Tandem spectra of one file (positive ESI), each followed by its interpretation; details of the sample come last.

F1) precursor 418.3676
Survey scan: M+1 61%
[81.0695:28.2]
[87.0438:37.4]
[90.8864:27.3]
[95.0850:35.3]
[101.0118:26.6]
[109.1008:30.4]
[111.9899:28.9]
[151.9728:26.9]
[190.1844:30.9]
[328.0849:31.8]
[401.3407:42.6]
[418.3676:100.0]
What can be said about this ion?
Tentative composition C27H48NO2+. RT 128 s. Collision energy 35.

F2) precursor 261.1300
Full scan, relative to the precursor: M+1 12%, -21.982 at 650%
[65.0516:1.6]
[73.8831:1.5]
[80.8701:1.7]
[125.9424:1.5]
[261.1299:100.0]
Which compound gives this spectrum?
Composition C10H22NaO6+; not identified further. This ion alone may not settle the call. RT 128 s. Collision energy 35.

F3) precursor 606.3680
[87.0437:69.1] (C4H7O2+)
[89.0593:65.8] (C4H9O2+)
[103.0386:55.3] (C4H7O3+)
[133.0854:77.0] (C6H13O3+)
[177.1115:25.8] (C8H17O4+)
[199.1245:24.5]
[205.8047:23.8]
[226.2212:28.0]
[249.8375:23.5]
[455.4383:23.6]
[465.8840:32.7]
[508.5081:100.0]
[577.4175:29.6]
What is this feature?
Tentative composition C26H56NO14+. This spectrum alone may not be enough to confirm it. RT 129 s. Collision energy 35.

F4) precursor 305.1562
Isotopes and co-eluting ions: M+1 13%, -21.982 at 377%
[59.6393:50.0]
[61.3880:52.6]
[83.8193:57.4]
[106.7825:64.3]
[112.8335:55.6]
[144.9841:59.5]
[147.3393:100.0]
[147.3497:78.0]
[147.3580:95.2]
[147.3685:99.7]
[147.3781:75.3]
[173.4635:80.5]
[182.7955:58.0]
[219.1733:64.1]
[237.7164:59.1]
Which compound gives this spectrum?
Composition C12H26NaO7+; not identified further. This ion alone may not settle the call. Some main peaks are unassigned, so the spectrum may be mixed. RT 129 s. Collision energy 35.

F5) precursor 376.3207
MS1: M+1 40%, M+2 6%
[81.0695:27.3] (C6H9+)
[83.0885:11.5]
[95.0850:33.6] (C7H11+)
[103.0275:12.6]
[109.1006:13.3] (C8H13+)
[135.1163:37.2] (C10H15+)
[149.1322:18.4] (C11H17+)
[150.9594:11.0]
[163.1476:14.9] (C12H19+)
[217.9815:13.3]
[249.1843:21.0] (C16H25O2+)
[359.2941:37.3]
[376.3206:100.0] (C24H42NO2+ (precursor))
Which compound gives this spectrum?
Composition C24H42NO2+; not identified further. RT 130 s. Collision energy 35.

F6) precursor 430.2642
[83.9258:68.6]
[87.0436:79.3] (C4H7O2+)
[88.8752:50.9]
[89.0592:100.0] (C4H9O2+)
[103.0384:65.1] (C4H7O3+)
[119.0127:53.3]
[120.0270:50.0]
[379.3459:53.3]
What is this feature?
C18H40NO10+; most likely C18H36O10 as [M+NH4]+. No structure assigned. A better scan would help confirm this. RT 131 s. Collision energy 35.
Ranked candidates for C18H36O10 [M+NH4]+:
CC(=O)OCCOCCOCCOCCOCCOCCOCCOCCO (in silico) (0.13)
OCCOCCOCCOC=COCCOCCOCCOCCOCCO (0.03)
none of these (0.84)

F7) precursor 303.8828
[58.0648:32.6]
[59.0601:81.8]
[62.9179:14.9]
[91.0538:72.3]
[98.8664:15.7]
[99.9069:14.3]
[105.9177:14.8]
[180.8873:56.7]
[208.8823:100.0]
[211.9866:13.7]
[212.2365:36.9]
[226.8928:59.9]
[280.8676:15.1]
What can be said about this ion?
Likely inorganic or metal-containing ion. RT 131 s. Collision energy 35.

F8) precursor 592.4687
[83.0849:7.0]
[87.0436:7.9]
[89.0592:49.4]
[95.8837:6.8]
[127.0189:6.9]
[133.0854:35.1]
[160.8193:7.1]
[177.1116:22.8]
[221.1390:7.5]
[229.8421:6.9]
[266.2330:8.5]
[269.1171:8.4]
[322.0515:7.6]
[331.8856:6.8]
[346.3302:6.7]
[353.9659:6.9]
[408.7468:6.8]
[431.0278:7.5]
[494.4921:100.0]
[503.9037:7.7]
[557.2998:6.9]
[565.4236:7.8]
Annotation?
Precursor loses H3PO4 to 494.4921. Formula: undetermined. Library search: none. The spectrum may be mixed. RT 131 s. Collision energy 35.

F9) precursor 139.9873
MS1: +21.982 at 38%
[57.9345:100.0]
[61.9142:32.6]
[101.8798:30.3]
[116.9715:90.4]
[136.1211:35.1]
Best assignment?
Likely inorganic or metal-containing ion. RT 132 s. Collision energy 35.

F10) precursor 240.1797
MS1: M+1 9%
[60.0600:14.5]
[89.0592:100.0] (C4H9O2+)
[89.9759:14.3]
[133.0854:66.8]
[143.0982:17.4]
[185.0129:16.2]
[195.1220:65.4] (C8H19O5+ (C2H7N lost))
Annotation?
[M+NH4]+ of C10H22O5, probably 3,6,9,12-Tetraoxatetradecan-1-ol, CCOCCOCCOCCOCCO. Class: Organooxygen compounds. A better scan would help confirm this. RT 132 s. Collision energy 35.
Ranked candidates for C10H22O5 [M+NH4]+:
3,6,9,12-Tetraoxatetradecan-1-ol, CCOCCOCCOCCOCCO (0.72)
none of these (0.28)

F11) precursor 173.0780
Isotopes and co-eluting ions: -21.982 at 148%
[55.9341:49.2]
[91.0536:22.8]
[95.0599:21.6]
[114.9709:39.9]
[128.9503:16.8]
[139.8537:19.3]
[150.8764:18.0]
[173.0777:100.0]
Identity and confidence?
Tentative composition C6H14NaO4+. This ion alone may not settle the call. Some main peaks are unassigned, so the spectrum may be mixed. RT 134 s. Collision energy 35.

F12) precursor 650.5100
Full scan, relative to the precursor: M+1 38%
[87.0438:4.0] (C4H7O2+)
[89.0595:5.0]
[125.0619:4.3]
[138.1463:3.3]
[266.2829:5.3] (C18H36N+)
[300.3020:4.3]
[326.3052:4.3]
[433.4277:4.3]
[534.5242:13.4]
[552.5335:100.0] (C35H70NO3+ (H3PO4 lost))
Identity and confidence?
Tentatively the lipid CerP 35:0;O3 (C35H72NO7P, [M+H]+). RT 134 s. Collision energy 35.

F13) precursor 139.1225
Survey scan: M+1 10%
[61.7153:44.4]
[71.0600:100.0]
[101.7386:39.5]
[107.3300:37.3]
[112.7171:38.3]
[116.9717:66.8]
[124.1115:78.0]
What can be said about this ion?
C8H15N2+; most likely C8H14N2 as [M+H]+. No structure assigned. Some main peaks are unassigned, so the spectrum may be mixed. RT 136 s. Collision energy 35.

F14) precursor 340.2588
[96.0803:44.0] (C6H10N+)
[113.1068:22.3] (C6H13N2+)
[114.0908:62.8] (C6H12NO+)
[118.0635:17.6]
[126.1080:17.4]
[133.9693:17.5]
[209.1639:77.1] (C12H21N2O+)
[227.1752:24.9]
[322.2476:82.4] (C18H32N3O2+ (H2O lost))
[340.2585:100.0] (C18H34N3O3+ (precursor))
What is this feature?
[M+H]+ of C18H33N3O3, probably O=C1CCCCCNC(=O)CCCCCNC(=O)CCCCCN1. RT 137 s. Collision energy 35.
Ranked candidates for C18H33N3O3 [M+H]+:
O=C1CCCCCNC(=O)CCCCCNC(=O)CCCCCN1 (0.74)
none of these (0.26)

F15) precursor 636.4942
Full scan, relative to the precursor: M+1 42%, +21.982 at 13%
[81.0696:3.3]
[87.0436:5.4] (C4H7O2+)
[89.0591:14.0]
[95.0848:4.0] (C7H11+)
[120.8599:2.3]
[133.0851:7.8]
[266.2835:5.2] (C18H36N+)
[308.2928:4.7] (C20H38NO+)
[312.2883:2.9]
[326.3046:6.6] (C20H40NO2+)
[327.8403:2.4]
[362.3298:2.6]
[472.9960:2.9]
[502.4966:3.8]
[502.6568:2.6]
[520.5067:10.7]
[535.4218:2.7]
[538.5174:100.0] (C34H68NO3+ (H3PO4 lost))
[569.0738:2.7]
[618.4855:3.5]
What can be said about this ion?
C34H71NO7P+; most likely C34H70NO7P as [M+H]+. No structure assigned. Class: Sphingolipids. RT 137 s. Collision energy 35.

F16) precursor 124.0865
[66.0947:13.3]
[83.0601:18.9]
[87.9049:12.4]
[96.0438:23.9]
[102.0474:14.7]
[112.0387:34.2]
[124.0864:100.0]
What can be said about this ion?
Tentative composition C6H10N3+. The spectrum may be mixed. RT 138 s. Collision energy 35.

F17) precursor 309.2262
[59.0488:100.0] (C3H7O+)
[102.0022:27.5]
[103.9453:33.5]
[212.9243:32.9]
What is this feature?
C15H33O6+; most likely C15H32O6 as [M+H]+. No structure assigned. RT 139 s. Collision energy 35.
Ranked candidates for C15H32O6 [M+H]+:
PPG (5), CC(O)COC(C)COC(C)COC(C)COC(C)CO (0.42)
none of these (0.58)

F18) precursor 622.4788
[87.0437:10.9] (C4H7O2+)
[89.0593:24.0]
[97.1007:4.0] (C7H13+)
[102.9451:3.6]
[103.0385:7.0] (C4H7O3+)
[133.0854:19.5]
[177.1116:6.6]
[200.9974:4.5]
[204.9187:4.7]
[216.8819:3.9]
[219.1790:4.5]
[252.2674:5.4] (C17H34N+)
[256.2532:3.8]
[262.8857:4.1]
[312.2893:5.8]
[506.4928:15.6]
[524.5025:100.0] (C33H66NO3+ (H3PO4 lost))
Which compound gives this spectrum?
C33H69NO7P+; most likely C33H68NO7P as [M+H]+. No structure assigned. The spectrum may be mixed. RT 140 s. Collision energy 35.

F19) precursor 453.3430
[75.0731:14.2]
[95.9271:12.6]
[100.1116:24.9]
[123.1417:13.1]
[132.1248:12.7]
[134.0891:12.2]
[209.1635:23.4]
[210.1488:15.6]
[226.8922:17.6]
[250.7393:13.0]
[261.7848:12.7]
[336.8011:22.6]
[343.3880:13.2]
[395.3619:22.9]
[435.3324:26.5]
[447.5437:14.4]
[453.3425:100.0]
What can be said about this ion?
Tentative composition C24H45N4O4+. A better scan would help confirm this. The spectrum may be mixed. RT 144 s. Collision energy 35.

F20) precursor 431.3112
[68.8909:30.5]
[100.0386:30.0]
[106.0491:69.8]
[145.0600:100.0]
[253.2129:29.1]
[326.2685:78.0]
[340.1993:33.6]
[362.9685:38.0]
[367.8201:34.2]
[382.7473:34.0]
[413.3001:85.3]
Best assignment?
Tentative composition C25H44NaO4+. This ion alone may not settle the call. Some main peaks are unassigned, so the spectrum may be mixed. RT 146 s. Collision energy 35.

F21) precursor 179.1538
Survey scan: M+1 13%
[84.9617:7.4]
[87.0969:6.7]
[98.9840:9.3]
[105.0440:7.6]
[105.1274:7.4]
[109.0754:24.2] (C6H9N2+ (C5H10 lost))
[123.0911:25.0] (C7H11N2+ (C4H8 lost))
[136.0206:10.4]
[150.1150:9.5] (C9H14N2+•)
[156.0363:7.8]
[179.1535:100.0] (C11H19N2+ (precursor))
Annotation?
Composition C11H19N2+; not identified further. A better scan would help confirm this. RT 148 s. Collision energy 35.
Ranked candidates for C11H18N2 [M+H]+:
Cc1cnc(C)c(CCC(C)C)n1 (0.21)
3-ethyl-6,6-dimethyl-1,4,5,7-tetrahydroindazole, CCc1n[nH]c2c1CCC(C)(C)C2 (0.03)
none of these (0.76)

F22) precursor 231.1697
[61.8860:30.3]
[71.9219:28.6]
[95.0852:30.4] (C7H11+)
[100.8904:27.5]
[107.0144:28.4]
[114.0544:100.0] (C5H8NO2+)
[231.1694:71.1] (C11H23N2O3+ (precursor))
What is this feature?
Tentative composition C11H23N2O3+. A better scan would help confirm this. RT 148 s. Collision energy 35.

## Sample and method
Sample origin: Homo sapiens
Instrument: Obitrap ID-X Tribrid
Study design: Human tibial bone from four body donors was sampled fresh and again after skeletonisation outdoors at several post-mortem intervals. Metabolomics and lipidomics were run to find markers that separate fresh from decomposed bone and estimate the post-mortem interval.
Run details: method: HILIC, positive ESI, metabolomics; decomposition stage: Skeletonised; time: 219 days post-mortem; material: tibial bone; clinical group: deceased body donor
Data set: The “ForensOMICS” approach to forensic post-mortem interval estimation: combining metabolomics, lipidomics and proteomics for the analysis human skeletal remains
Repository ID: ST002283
